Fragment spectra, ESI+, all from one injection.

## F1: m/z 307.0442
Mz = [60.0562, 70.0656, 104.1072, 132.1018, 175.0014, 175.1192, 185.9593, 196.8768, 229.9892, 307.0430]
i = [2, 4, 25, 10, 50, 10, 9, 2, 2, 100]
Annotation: Best ion formula, uncertain: C10H12KN4O5+. Another ion of the same compound would help confirm this. Eluted at 0.3 min.

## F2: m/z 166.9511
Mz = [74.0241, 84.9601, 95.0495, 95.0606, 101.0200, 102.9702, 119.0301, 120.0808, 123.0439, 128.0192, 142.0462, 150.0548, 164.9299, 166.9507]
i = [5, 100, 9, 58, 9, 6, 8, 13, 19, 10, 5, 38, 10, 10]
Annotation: No confident match or formula. Eluted at 0.3 min.

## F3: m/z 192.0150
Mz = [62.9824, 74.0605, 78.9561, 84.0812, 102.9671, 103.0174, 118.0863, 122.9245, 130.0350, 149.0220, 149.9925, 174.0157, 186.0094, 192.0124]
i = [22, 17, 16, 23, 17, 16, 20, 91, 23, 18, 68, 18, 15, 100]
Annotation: Unknown. Eluted at 0.3 min.

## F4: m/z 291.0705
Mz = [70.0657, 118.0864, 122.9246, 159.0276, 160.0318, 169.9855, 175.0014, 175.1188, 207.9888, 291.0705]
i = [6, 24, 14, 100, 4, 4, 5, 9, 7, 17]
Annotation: Tentatively Inosine, O=c1nc[nH]c2c1ncn2C1OC(CO)C(O)C1O (C10H12N4O5, [M+Na]+). Class: Purine nucleosides. Estimated probability 0.69. Eluted at 0.3 min.
Peak assignments: m/z 291.0705 C10H12N4NaO5+ (precursor); m/z 175.0014 C7H4NaO4+ loss of C3H8N4O; m/z 159.0276 C5H4N4NaO+ loss of C5H8O4; m/z 70.0657 C4H8N+
Structure candidates for C10H12N4O5 [M+Na]+, most likely first: Inosine, O=c1nc[nH]c2c1ncn2C1OC(CO)C(O)C1O, p=69%; Allopurinol riboside, OCC1OC(n2ncc3c(O)ncnc32)C(O)C1O, p=4%; something else, p=27%

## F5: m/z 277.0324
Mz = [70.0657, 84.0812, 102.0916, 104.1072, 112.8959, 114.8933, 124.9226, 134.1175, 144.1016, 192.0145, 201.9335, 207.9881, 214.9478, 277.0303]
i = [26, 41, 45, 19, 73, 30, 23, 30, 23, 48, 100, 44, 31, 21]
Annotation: Fragments with one fitting formula: 70.0657 C4H8N+. Commonly read as 70.0657 (proline immonium), though other structures fit. Eluted at 0.3 min.

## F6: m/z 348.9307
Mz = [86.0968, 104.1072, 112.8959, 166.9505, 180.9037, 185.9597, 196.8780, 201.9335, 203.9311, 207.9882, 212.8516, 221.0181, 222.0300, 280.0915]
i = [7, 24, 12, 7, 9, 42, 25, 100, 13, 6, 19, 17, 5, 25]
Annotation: Reads as inorganic or metal-containing ion. Estimated probability 0.80. Eluted at 0.3 min.

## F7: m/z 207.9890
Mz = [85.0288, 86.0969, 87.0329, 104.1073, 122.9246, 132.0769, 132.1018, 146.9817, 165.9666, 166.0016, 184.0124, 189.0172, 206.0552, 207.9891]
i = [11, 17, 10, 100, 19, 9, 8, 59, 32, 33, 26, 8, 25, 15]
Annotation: No confident match or formula. Eluted at 0.3 min.

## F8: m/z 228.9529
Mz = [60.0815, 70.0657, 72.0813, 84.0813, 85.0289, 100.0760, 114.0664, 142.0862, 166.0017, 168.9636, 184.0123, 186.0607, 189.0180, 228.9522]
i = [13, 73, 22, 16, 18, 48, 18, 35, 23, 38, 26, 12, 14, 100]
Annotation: No annotation. Eluted at 0.3 min.

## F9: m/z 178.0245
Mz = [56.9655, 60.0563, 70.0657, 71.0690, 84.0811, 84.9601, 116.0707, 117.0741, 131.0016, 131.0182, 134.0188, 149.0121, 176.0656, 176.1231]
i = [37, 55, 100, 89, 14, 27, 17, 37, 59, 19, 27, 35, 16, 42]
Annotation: No confident match or formula. Eluted at 0.3 min.

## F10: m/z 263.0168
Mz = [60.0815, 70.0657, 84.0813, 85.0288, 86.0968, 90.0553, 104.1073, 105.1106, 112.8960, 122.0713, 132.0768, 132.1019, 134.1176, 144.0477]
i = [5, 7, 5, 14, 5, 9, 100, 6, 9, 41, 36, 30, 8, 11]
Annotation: Fragments with one fitting formula: 85.0288 C4H5O2+. Eluted at 0.3 min.

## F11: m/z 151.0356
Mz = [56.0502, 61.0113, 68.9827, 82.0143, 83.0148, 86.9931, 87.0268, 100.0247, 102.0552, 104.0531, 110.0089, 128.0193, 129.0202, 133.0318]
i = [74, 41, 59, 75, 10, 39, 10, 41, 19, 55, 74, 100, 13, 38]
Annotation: No confident match or formula. Eluted at 0.3 min.

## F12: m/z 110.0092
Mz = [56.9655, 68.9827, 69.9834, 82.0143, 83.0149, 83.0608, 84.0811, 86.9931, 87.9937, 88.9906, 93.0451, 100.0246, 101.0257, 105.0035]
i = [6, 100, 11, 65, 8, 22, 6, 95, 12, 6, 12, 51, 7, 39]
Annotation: Reads as magnesium adduct ion (MgC3H4NO2+). Estimated probability 0.88. Eluted at 0.3 min.

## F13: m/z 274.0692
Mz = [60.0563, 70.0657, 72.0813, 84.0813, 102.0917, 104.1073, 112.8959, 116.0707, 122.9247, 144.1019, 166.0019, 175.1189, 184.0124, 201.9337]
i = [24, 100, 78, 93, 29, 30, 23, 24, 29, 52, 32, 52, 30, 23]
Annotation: Best ion formula, uncertain: C9H17KNO6+. Another ion of the same compound would help confirm this. Estimated probability 0.61. Eluted at 0.3 min.
Peak assignments: m/z 144.1019 C7H14NO2+ loss of C2H3KO4; m/z 116.0707 C5H10NO2+ loss of C4H7KO4; m/z 104.1073 C5H14NO+ loss of C4H3KO5; m/z 102.0917 C5H12NO+ loss of C4H5KO5; m/z 84.0813 C5H10N+ loss of C4H7KO6; m/z 72.0813 C4H10N+; m/z 70.0657 C4H8N+

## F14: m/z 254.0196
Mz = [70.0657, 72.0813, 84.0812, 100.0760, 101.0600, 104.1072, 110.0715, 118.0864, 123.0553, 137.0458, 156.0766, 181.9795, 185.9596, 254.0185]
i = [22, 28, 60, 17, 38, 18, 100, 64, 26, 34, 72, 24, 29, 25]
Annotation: Not annotated. Eluted at 0.3 min.

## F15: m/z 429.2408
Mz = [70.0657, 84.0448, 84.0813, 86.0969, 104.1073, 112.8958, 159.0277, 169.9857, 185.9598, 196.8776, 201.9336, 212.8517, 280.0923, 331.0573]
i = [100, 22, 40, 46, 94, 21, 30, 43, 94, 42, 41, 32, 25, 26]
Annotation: Fragments with one fitting formula: 104.1073 C5H14NO+, 86.0969 C5H12N+, 84.0813 C5H10N+, 84.0448 C4H6NO+, 70.0657 C4H8N+. Commonly read as 104.1073 (choline), 84.0813 (lysine or pipecolate immonium), 84.0448 (glutamate or glutamine fragment), though other structures fit. Eluted at 0.3 min.

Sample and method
Organism: Mus musculus
Acquired on: Q Exactive Plus
Material: large intestine tissue
Intestine segment position: C
Health: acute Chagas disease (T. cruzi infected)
Time: 10 days of treatment
Treatment: vehicle
Study: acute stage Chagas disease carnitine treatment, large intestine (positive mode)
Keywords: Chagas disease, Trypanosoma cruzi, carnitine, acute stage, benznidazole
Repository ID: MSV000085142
